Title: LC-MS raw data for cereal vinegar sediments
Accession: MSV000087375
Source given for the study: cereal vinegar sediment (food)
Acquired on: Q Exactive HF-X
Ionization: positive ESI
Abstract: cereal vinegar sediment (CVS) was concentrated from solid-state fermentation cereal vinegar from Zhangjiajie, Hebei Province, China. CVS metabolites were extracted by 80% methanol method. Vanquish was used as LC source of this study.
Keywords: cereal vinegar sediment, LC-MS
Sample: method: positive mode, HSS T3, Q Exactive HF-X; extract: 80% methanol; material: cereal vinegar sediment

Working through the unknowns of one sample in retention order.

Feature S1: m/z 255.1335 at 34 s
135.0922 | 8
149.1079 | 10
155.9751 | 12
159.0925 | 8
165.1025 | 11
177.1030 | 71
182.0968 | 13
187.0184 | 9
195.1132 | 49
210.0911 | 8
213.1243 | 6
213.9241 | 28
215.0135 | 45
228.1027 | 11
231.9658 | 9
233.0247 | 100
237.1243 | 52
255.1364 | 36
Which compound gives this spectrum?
Tentative composition C12H19N2O4+.

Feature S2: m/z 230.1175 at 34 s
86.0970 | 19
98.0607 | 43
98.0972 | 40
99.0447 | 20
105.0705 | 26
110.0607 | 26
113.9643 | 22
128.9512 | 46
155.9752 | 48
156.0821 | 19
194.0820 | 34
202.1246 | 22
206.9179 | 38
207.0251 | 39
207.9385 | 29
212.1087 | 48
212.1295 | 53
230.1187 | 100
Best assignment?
Tentative composition C14H16NO2+.

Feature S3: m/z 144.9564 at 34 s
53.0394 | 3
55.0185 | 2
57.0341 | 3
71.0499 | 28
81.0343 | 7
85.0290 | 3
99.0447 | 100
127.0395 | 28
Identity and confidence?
No formula scored well. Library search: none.

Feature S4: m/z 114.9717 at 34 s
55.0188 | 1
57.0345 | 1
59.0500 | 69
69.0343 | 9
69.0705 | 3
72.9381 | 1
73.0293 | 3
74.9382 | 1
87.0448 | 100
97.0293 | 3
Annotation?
No formula scored well. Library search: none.

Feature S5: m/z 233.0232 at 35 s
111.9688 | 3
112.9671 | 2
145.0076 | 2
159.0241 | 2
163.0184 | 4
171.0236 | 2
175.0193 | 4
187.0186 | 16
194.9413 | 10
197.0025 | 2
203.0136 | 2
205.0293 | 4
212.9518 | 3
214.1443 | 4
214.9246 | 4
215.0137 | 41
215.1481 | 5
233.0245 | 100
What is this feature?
Neutral losses: H2O to 215.0137, CH2O2 to 187.0186. Tentative formulas, best first: C7H9N2O5S+ (score 0.13, explains 48%). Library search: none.

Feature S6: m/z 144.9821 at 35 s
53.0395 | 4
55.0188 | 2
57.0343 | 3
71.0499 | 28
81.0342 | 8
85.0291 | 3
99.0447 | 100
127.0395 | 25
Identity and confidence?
No formula scored well. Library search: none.

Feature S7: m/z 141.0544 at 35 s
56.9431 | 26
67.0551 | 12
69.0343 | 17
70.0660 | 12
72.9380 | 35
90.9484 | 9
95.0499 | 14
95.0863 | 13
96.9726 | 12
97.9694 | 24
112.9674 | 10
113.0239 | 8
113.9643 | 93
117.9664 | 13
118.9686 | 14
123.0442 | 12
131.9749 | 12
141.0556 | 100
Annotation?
Neutral losses: H2O to 123.0442, CH2O2 to 95.0499, C2H2O3 to 67.0551. By mass alone: 113.0239 C5H5O3+, 95.0499 C6H7O+, 69.0343 C4H5O+, 67.0551 C5H7+. No formula scored well. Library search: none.

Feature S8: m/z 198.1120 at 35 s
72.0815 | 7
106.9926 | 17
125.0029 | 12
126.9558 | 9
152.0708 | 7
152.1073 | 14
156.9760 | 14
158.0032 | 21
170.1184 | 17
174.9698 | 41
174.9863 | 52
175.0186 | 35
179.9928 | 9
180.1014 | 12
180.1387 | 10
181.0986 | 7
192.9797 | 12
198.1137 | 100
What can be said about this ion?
Tentative composition C10H16NO3+.

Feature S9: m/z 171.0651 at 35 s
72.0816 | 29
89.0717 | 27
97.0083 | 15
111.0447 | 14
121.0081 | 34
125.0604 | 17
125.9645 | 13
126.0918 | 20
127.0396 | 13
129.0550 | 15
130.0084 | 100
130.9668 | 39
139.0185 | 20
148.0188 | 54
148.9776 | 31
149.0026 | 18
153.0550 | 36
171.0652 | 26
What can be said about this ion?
Tentative composition C8H11O4+. Much of the strong signal is not assigned to this ion.

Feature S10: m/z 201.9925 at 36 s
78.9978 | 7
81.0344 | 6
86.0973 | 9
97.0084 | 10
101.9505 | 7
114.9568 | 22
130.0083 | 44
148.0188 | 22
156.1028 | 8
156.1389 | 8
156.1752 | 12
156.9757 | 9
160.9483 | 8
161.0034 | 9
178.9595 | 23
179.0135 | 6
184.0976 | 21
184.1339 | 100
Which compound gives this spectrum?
By mass alone: 81.0344 C5H5O+. No formula scored well. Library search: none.

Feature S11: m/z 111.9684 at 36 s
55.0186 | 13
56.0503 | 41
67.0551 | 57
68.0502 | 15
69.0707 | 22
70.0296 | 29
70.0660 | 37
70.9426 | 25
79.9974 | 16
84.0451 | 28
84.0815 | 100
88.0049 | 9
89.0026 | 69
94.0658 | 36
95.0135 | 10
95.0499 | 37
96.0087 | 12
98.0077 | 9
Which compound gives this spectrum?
No formula scored well. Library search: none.

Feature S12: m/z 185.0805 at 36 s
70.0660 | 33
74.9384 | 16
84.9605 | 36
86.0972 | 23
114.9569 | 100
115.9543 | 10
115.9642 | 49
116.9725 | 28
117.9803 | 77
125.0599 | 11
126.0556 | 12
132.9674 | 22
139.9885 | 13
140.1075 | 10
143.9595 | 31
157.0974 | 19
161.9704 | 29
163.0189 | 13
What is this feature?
Neutral losses: C2H4O2 to 125.0599. By mass alone: 126.0556 C6H8NO2+, 125.0599 C7H9O2+. No formula scored well. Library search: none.

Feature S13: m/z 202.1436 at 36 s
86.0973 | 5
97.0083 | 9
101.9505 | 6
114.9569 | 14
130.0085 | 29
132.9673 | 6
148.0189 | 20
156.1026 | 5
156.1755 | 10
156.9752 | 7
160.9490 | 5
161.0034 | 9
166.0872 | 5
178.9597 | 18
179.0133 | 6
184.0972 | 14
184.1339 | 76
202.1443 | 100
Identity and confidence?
Ion C10H20NO3+, likely [M+H]+ of C10H19NO3; structure open.

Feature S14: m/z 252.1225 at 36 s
84.0814 | 22 = C5H10N+
126.0919 | 29 = C7H12NO+
130.9674 | 16
148.9778 | 13
150.0919 | 21 = C9H12NO+
154.9671 | 14
155.9747 | 11
164.9864 | 11
168.1028 | 10 = C9H14NO2+ (C4H4O2 lost)
172.9788 | 13
182.9974 | 14
183.9259 | 12
185.9419 | 12
200.9193 | 11
211.9190 | 14
228.9168 | 17
234.1135 | 100 = C13H16NO3+ (H2O lost)
252.1241 | 65 = C13H18NO4+ precursor
Annotation?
Tentative composition C13H18NO4+.

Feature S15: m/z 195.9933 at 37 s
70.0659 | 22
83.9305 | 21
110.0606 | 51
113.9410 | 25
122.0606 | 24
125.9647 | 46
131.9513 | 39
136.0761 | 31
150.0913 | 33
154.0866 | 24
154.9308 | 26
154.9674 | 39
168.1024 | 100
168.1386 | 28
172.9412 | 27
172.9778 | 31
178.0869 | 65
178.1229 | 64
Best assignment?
No formula scored well. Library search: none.

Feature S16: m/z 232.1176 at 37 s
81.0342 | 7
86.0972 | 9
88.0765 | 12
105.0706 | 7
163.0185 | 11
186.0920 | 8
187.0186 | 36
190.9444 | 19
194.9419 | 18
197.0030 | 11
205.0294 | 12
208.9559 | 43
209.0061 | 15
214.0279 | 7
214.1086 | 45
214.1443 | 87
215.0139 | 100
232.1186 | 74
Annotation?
Tentative composition C10H18NO5+. The call may need more than this one scan. Much of the strong signal is not assigned to this ion.

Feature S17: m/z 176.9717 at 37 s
55.9352 | 11
59.0500 | 14
88.9691 | 14
106.9926 | 9
107.9511 | 10
117.9355 | 12
128.9513 | 100 = C2H3Cl2O2+ (CH4O2 lost)
131.0018 | 7
131.0859 | 6
135.9277 | 6
135.9458 | 34
145.0290 | 8
146.9617 | 21 = C2H5Cl2O3+ (CH2O lost)
149.0966 | 17
153.9565 | 9
158.9618 | 22 = C3H5Cl2O3+ (H2O lost)
159.1169 | 9
176.9730 | 12 = C3H7Cl2O4+ precursor
Which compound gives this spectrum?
Tentative composition C3H7Cl2O4+.

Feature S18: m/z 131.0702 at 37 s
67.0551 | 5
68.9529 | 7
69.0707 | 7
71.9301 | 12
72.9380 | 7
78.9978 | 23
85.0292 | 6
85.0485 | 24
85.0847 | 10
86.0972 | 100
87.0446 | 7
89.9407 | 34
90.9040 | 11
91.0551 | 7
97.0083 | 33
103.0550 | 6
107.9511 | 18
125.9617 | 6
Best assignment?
By mass alone: 87.0446 C4H7O2+, 85.0292 C4H5O2+, 69.0707 C5H9+, 67.0551 C5H7+. No formula scored well. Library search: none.

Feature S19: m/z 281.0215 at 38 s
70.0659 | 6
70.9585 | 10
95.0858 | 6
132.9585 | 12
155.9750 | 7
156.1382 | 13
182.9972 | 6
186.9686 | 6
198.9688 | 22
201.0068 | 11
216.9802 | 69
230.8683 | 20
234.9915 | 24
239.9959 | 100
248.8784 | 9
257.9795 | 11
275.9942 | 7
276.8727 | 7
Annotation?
Likely iron adduct ion: FeC10H13N2O4+.

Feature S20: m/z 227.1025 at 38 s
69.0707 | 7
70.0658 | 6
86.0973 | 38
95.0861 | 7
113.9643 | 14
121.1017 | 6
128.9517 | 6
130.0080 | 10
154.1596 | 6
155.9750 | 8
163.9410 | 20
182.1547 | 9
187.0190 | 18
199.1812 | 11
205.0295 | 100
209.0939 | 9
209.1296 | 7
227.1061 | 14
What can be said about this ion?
Tentative composition C10H15N2O4+. The call may need more than this one scan. Much of the strong signal is not assigned to this ion.

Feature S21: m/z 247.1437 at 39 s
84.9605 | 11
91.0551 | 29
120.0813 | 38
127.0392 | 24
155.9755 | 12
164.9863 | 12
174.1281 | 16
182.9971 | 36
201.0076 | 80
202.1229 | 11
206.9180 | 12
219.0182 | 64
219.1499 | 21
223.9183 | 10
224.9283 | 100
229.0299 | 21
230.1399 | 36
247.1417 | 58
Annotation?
Neutral losses: CO to 219.1499, CH3NO to 202.1229. By mass alone: 174.1281 C12H16N+, 120.0813 C8H10N+, 91.0551 C7H7+. No formula scored well. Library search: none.

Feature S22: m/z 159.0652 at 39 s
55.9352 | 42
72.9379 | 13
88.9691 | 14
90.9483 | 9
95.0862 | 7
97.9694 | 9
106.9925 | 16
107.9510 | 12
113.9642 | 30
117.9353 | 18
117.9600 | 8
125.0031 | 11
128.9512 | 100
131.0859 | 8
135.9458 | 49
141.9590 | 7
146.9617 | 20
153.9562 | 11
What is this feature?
Tentative composition C7H11O4+. This ion alone may not settle the call. Much of the strong signal is not assigned to this ion.

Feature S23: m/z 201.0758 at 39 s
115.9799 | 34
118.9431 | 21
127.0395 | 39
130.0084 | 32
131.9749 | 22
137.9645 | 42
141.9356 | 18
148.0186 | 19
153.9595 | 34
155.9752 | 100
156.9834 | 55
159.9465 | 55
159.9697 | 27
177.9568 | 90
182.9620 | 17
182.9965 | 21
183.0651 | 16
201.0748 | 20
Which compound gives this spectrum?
Neutral losses: H2O to 183.0651. By mass alone: 127.0395 C6H7O3+. No formula scored well. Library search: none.

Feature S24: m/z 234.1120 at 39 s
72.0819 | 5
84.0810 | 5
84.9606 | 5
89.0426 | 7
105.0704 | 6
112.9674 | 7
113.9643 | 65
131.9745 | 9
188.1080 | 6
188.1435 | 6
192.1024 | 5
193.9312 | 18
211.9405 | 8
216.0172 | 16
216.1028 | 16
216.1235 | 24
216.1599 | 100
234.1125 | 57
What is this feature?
Neutral losses: H2O to 216.1028. By mass alone: 105.0704 C8H9+, 84.0810 C5H10N+. No formula scored well. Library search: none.

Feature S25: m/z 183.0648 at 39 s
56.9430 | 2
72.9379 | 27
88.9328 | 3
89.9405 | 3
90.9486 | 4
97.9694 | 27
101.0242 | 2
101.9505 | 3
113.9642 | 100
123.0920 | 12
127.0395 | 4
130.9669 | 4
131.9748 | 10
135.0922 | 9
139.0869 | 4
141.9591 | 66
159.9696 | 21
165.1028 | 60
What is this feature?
Tentative composition C9H11O4+. Much of the strong signal is not assigned to this ion.
